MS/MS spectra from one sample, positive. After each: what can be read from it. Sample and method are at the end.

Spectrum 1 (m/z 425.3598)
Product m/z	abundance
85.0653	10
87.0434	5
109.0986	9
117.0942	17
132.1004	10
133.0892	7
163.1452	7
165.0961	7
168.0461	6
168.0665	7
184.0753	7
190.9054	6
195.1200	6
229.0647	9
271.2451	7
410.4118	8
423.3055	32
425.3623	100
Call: Ion formula probably C26H49O4+. A better scan would help confirm this. Eluted at 8.6 min.

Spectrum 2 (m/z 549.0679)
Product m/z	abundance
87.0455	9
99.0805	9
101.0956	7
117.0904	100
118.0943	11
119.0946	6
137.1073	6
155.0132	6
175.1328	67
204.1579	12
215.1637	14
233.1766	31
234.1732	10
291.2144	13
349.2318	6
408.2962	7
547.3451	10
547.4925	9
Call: By mass alone: 137.1073 C8H13N2+, 99.0805 C6H11O+. No confident formula. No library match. Eluted at 8.9 min.

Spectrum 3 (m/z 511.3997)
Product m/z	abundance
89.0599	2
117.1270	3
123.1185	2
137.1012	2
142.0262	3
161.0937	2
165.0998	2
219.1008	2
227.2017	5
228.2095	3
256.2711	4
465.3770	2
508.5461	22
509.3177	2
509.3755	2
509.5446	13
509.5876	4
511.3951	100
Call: Ion formula probably C28H56NaO6+. A better scan would help confirm this. Eluted at 8.7 min.

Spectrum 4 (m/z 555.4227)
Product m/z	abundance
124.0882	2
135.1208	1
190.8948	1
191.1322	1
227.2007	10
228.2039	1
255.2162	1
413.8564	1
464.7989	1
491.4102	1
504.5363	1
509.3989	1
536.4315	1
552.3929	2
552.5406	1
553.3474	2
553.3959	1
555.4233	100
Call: Ion formula probably C30H60NaO7+. Eluted at 8.7 min.

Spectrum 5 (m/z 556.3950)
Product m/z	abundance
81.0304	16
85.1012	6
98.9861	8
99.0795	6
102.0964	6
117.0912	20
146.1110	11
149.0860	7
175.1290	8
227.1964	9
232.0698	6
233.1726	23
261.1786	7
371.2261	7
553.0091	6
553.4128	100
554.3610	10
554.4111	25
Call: By mass alone: 117.0912 C6H13O2+, 85.1012 C6H13+. No confident formula. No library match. Eluted at 8.9 min.

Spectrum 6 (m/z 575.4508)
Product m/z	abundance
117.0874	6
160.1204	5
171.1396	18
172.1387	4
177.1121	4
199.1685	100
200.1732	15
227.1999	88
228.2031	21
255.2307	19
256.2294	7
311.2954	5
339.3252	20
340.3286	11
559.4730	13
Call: Ion formula probably C32H63O8+. A better scan would help confirm this. Eluted at 8.7 min.

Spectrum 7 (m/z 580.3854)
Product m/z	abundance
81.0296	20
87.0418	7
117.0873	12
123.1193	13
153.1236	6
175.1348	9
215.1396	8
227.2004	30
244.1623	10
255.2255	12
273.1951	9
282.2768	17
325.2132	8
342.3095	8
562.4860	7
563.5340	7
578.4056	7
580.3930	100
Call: No confident formula. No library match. Eluted at 9.1 min.

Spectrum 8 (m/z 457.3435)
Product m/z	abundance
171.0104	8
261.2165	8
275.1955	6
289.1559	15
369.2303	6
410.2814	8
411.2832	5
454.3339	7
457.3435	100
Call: Ion formula probably C28H45N2O3+. A better scan would help confirm this. Eluted at 9.0 min.

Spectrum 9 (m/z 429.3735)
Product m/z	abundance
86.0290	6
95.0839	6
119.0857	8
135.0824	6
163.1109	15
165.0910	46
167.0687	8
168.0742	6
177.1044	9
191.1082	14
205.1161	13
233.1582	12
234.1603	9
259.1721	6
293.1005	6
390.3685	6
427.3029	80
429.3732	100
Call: Ion formula probably C29H49O2+. Eluted at 9.1 min.

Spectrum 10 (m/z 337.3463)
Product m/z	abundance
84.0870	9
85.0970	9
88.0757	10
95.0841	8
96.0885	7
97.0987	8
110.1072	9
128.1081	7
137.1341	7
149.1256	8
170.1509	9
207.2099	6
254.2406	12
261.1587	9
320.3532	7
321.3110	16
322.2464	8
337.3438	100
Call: Ion formula probably C23H45O+. A better scan would help confirm this. Eluted at 8.7 min.

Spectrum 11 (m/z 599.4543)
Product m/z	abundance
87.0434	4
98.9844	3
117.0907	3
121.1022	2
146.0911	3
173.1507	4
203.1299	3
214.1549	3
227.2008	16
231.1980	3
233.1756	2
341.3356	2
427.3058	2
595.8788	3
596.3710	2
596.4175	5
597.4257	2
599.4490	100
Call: By mass alone: 87.0434 C4H7O2+. No confident formula. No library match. Eluted at 8.6 min.

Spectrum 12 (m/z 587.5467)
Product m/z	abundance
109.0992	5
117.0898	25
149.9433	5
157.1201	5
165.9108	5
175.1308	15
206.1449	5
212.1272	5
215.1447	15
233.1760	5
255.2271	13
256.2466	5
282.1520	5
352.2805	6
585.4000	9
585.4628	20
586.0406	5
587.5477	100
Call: Ion formula probably C36H72N2NaO2+. This ion alone may not settle the call. Eluted at 9.0 min.

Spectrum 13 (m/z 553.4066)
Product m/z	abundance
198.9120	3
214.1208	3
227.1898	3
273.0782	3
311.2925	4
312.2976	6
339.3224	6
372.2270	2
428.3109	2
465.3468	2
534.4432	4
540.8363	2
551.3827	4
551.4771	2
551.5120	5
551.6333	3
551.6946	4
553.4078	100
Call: Ion formula probably C30H58NaO7+. A better scan would help confirm this. Eluted at 8.8 min.

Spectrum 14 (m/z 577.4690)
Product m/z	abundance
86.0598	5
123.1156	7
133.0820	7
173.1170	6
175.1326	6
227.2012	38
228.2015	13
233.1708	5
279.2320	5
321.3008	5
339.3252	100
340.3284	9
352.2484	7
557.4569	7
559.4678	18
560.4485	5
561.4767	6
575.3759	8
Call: Ion formula probably C32H65O8+. A better scan would help confirm this. Eluted at 8.7 min.

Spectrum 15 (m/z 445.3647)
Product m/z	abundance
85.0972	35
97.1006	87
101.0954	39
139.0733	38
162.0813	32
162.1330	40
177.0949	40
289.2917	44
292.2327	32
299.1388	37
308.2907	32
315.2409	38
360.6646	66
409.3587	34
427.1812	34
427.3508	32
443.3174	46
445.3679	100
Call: Ion formula probably C29H49O3+. A better scan would help confirm this. Eluted at 9.0 min.

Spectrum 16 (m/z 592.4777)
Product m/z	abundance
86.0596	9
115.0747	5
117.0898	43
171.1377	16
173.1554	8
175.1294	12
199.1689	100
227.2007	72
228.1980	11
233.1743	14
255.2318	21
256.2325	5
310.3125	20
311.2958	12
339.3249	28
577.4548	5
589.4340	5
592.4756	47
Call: Ion formula probably C32H66NO8+. This ion alone may not settle the call. Eluted at 8.7 min.

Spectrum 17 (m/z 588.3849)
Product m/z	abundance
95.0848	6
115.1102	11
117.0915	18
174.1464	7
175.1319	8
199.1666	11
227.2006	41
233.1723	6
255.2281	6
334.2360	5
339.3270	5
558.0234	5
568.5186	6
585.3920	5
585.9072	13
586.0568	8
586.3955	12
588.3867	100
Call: By mass alone: 117.0915 C6H13O2+, 95.0848 C7H11+. No confident formula. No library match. Eluted at 8.7 min.

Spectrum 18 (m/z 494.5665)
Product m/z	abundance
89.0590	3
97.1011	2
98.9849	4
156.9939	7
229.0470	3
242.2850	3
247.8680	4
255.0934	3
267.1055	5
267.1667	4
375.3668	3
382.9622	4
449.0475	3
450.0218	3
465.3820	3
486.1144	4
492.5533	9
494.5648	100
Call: Ion formula probably C34H72N+. A better scan would help confirm this. Eluted at 8.8 min.

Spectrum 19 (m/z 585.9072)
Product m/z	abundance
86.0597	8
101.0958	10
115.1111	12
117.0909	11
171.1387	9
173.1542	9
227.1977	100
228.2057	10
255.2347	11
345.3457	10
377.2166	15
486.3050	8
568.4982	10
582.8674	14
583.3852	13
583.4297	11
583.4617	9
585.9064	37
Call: By mass alone: 173.1542 C10H21O2+, 171.1387 C10H19O2+, 86.0597 C4H8NO+. No confident formula. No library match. Eluted at 8.6 min.

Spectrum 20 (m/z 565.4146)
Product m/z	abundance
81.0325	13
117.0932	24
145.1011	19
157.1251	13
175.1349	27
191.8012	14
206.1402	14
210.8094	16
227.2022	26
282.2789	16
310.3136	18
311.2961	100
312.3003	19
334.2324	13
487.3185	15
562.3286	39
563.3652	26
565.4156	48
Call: By mass alone: 145.1011 C11H13+. No confident formula. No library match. Eluted at 8.6 min.

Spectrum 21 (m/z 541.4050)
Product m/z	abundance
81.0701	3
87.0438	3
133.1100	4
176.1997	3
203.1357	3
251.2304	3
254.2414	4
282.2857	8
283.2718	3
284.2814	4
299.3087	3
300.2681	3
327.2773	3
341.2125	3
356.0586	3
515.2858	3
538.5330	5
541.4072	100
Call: By mass alone: 87.0438 C4H7O2+, 81.0701 C6H9+. No confident formula. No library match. Eluted at 8.6 min.

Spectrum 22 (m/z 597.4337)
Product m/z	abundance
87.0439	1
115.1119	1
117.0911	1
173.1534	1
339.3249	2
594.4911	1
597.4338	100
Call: Ion formula probably C32H62NaO8+. This ion alone may not settle the call. Eluted at 8.7 min.

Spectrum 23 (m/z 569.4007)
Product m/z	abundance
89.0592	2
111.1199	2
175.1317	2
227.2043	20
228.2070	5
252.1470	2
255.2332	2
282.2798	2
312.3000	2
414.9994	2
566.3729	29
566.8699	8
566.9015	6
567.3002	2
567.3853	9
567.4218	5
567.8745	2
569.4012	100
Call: Ion formula probably C30H58NaO8+. A better scan would help confirm this. Eluted at 8.6 min.

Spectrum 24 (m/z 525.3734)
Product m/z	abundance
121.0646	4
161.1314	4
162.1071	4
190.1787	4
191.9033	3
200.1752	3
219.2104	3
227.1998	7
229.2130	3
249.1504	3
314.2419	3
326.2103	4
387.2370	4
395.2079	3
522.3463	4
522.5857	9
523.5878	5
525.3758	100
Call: Ion formula probably C28H54NaO7+. This ion alone may not settle the call. Eluted at 8.7 min.

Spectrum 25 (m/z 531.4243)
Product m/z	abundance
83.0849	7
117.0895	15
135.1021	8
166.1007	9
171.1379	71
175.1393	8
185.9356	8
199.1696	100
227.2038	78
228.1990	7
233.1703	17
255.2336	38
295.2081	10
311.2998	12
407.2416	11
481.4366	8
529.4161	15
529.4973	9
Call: Ion formula probably C30H59O7+. Eluted at 8.8 min.

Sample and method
Organism or sample type: Homo sapiens
MS platform: maXis impact HD
Extract: 90% ethanol-water
Material: stool (fecal swab)
Method: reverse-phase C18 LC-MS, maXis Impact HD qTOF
Title: American Gut Phase 1 - Metabolomics
